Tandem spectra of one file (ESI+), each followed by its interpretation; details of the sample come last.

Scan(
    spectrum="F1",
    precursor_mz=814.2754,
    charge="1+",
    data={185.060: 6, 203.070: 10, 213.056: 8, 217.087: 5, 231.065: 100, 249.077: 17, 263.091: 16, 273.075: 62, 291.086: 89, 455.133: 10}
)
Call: Ion C36H48NO20+, likely [M+NH4]+ of C36H44O20; structure open. tR 285 s.
Ranked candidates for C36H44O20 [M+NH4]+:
CC(=O)OCC1OC(OC2(COC(C)=O)OC(CO)C(O)C2OC(=O)c2ccccc2)C(OC2OC(CO)C(O)C(O)C2O)C(O)C1OC(=O)c1ccccc1: 20%
O=C(C=Cc1ccc(O)cc1)OCC1OC(Oc2ccc(C=CC(=O)OCC3OC(O)C(O)C(OC4OC(CO)C(O)C(O)C4O)C3O)cc2)C(O)C(O)C1O: 3%
something else: 77%
Peak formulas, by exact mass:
185.060 C12H9O2+
203.070 C12H11O3+
217.087 C13H13O3+
231.065 C13H11O4+
249.077 C13H13O5+
263.091 C14H15O5+
273.075 C15H13O5+
291.086 C15H15O6+
455.133 C24H23O9+

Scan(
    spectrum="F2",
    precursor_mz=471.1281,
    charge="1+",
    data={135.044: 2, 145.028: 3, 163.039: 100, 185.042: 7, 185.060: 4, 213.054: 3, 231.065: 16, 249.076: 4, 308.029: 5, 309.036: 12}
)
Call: Tentative composition C24H23O10+. tR 287 s.
Peak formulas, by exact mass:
163.039 C9H7O3+
231.065 C13H11O4+

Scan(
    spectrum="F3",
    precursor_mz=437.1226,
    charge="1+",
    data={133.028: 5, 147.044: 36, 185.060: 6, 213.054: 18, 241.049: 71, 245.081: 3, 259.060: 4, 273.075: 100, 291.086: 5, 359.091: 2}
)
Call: Ion C24H21O8+, likely [M+H]+ of C24H20O8; structure open. tR 290 s.
Peak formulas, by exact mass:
133.028 C8H5O2+
147.044 C9H7O2+
185.060 C12H9O2+
213.054 C13H9O3+
241.049 C14H9O4+ loss of C10H12O4
273.075 C15H13O5+ loss of C9H8O3
291.086 C15H15O6+ loss of C9H6O2

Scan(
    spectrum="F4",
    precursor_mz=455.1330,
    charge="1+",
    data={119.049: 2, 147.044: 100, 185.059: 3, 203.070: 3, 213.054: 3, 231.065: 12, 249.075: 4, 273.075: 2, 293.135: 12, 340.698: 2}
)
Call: Tentative composition C24H23O9+. tR 292 s.
Peak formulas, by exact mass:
147.044 C9H7O2+
231.065 C13H11O4+
249.075 C13H13O5+

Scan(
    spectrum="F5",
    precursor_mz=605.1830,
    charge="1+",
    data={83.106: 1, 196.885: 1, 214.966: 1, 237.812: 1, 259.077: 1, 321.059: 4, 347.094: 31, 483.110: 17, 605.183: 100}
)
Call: Tentative composition C27H34NaO14+. tR 295 s.
Peak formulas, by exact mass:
321.059 C13H14NaO8+
347.094 C12H20NaO10+
483.110 C19H24NaO13+ loss of C8H10O
605.183 C27H34NaO14+ (precursor)

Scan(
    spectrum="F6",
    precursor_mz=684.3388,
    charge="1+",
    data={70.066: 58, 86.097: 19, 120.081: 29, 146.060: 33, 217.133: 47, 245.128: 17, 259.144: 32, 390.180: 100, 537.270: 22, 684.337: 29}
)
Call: Ion C38H46N5O7+, likely [M+H]+ of C38H45N5O7; structure open. tR 305 s.
Peak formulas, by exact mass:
70.066 C4H8N+
86.097 C5H12N+
120.081 C8H10N+
146.060 C9H8NO+
217.133 C13H17N2O+
245.128 C14H17N2O2+
259.144 C15H19N2O2+
390.180 C23H24N3O3+
537.270 C29H37N4O6+ loss of C9H9NO
684.337 C38H46N5O7+ (precursor)

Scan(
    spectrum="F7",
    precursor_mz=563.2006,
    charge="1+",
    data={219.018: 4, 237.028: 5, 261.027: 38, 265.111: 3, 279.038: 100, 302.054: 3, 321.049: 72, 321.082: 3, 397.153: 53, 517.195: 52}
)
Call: Mass differences fit CH2O2 to 517.195. Tentative formulas, best first: C23H36N2O12P+ (87% of fragment height). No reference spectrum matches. tR 305 s.

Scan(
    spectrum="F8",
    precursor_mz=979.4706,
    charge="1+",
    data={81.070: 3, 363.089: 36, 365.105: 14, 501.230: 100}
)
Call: Ion C44H76NaO22+, likely [2M+Na]+ of C22H38O11; structure open. This ion alone may not settle the call. tR 305 s.
Peak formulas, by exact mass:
363.089 C12H20NaO11+
365.105 C12H22NaO11+

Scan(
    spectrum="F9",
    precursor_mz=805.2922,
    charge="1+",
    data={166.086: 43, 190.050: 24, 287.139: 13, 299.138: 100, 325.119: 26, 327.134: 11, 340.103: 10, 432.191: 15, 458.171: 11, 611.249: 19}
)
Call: Tentative composition C39H49O18+. This ion alone may not settle the call. Much of the strong signal is not assigned to this ion. tR 308 s.

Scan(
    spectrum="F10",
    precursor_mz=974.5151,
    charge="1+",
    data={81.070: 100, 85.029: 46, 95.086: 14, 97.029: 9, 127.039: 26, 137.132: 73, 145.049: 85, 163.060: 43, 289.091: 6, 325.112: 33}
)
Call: Fragments with one fitting formula: 137.132 C10H17+, 97.029 C5H5O2+, 95.086 C7H11+, 85.029 C4H5O2+, 81.070 C6H9+. No confident formula. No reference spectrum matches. tR 315 s.

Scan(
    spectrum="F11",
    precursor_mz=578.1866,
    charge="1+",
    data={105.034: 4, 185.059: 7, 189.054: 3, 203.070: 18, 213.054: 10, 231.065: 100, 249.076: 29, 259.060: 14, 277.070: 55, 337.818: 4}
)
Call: Tentative composition C27H32NO13+. tR 337 s.
Peak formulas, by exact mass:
185.059 C12H9O2+
203.070 C12H11O3+
213.054 C13H9O3+
231.065 C13H11O4+
249.076 C13H13O5+
259.060 C14H11O5+
277.070 C14H13O6+

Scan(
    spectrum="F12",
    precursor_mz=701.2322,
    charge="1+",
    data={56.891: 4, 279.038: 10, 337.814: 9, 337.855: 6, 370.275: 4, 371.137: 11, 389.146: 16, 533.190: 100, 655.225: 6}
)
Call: Tentative formulas, best first: C35H38N2NaO12+ (77% of fragment height); C31H42ClN2O14+ (77% of fragment height); C32H37N4O14+ (77% of fragment height). Top candidate: [M+Na]+ of C35H38N2O12. Assuming C35H38N2NaO12+: peaks explained: 655.225 C34H36N2NaO10+, 371.137 C21H20N2NaO3+, 279.038 C13H8N2NaO4+. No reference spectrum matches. tR 338 s.

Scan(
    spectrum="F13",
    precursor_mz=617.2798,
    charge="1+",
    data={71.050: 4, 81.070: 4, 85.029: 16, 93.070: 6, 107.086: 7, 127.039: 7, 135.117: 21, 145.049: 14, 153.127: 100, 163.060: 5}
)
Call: Tentative composition C29H45O14+. tR 338 s.
Peak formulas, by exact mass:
71.050 C4H7O+
81.070 C6H9+
85.029 C4H5O2+
93.070 C7H9+
107.086 C8H11+
127.039 C6H7O3+
135.117 C10H15+
145.049 C6H9O4+
153.127 C10H17O+
163.060 C6H11O5+

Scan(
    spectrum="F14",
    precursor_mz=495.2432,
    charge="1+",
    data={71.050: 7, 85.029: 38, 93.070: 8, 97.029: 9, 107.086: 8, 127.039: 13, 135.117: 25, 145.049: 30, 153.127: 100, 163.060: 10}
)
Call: Ion C22H39O12+, likely [M+H]+ of C22H38O12; structure open. tR 338 s.
Peak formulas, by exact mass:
71.050 C4H7O+
85.029 C4H5O2+
93.070 C7H9+
97.029 C5H5O2+
107.086 C8H11+
127.039 C6H7O3+
135.117 C10H15+
145.049 C6H9O4+
153.127 C10H17O+
163.060 C6H11O5+

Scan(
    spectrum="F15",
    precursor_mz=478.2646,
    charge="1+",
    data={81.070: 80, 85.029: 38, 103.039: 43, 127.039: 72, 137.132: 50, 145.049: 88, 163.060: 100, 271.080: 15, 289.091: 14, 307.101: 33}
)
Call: [M+NH4]+ of C22H36O10; a weak lead is C=CC(C)(CCC=C(C)C)OC1OC(COC(=O)CC(C)(O)CC(=O)O)C(O)C(O)C1O or something close to it. tR 349 s.
Ranked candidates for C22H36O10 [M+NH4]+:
C=CC(C)(CCC=C(C)C)OC1OC(COC(=O)CC(C)(O)CC(=O)O)C(O)C(O)C1O: 37%
CC(C)=CCCC(C)=CCOC1OC(COC(=O)CC(C)(O)CC(=O)O)C(O)C(O)C1O (in silico): 3%
something else: 60%
Peak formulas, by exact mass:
81.070 C6H9+
85.029 C4H5O2+
103.039 C4H7O3+
127.039 C6H7O3+
137.132 C10H17+
145.049 C6H9O4+
163.060 C6H11O5+
289.091 C12H17O8+ loss of C10H23NO2

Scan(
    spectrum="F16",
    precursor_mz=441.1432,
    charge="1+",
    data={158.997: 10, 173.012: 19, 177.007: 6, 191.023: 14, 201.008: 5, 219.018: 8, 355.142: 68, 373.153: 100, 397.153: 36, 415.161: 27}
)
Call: Mass differences fit CO2 to 397.153, C3H2O3 to 355.142. Tentative formulas, best first: C18H25N4O7S+ (73% of fragment height). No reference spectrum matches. tR 349 s.

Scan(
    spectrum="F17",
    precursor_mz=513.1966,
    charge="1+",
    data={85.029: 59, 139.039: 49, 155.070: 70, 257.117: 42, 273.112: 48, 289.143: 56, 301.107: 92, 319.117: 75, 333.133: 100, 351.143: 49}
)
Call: Ion C24H33O12+, likely [M+H]+ of C24H32O12; structure open. tR 365 s.
Peak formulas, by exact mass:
85.029 C4H5O2+
139.039 C7H7O3+
155.070 C8H11O3+
257.117 C16H17O3+
273.112 C16H17O4+
289.143 C17H21O4+
301.107 C17H17O5+
319.117 C17H19O6+ loss of C7H14O6
333.133 C18H21O6+ loss of C6H12O6
351.143 C18H23O7+ loss of C6H10O5

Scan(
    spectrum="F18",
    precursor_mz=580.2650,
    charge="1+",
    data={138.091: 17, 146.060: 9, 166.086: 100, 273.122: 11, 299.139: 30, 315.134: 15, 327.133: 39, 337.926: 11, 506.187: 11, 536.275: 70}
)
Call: Mass differences fit CO2 to 536.275. Tentative formulas, best first: C31H38N3O8+ (84% of fragment height); C29H37F3N3O6+ (88% of fragment height). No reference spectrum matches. tR 382 s.

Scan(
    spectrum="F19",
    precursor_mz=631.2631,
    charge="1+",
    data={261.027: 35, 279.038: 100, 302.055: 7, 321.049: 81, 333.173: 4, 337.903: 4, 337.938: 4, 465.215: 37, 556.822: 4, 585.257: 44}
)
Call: Tentative composition C31H42NaO12+. What was isolated is the M+2 isotope of that ion. tR 392 s.

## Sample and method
Species: Asplenium musifolium
Instrument: Orbitrap Fusion
Sample: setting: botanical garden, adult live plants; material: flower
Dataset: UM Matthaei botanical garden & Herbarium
Tags: Plant peptides
Repository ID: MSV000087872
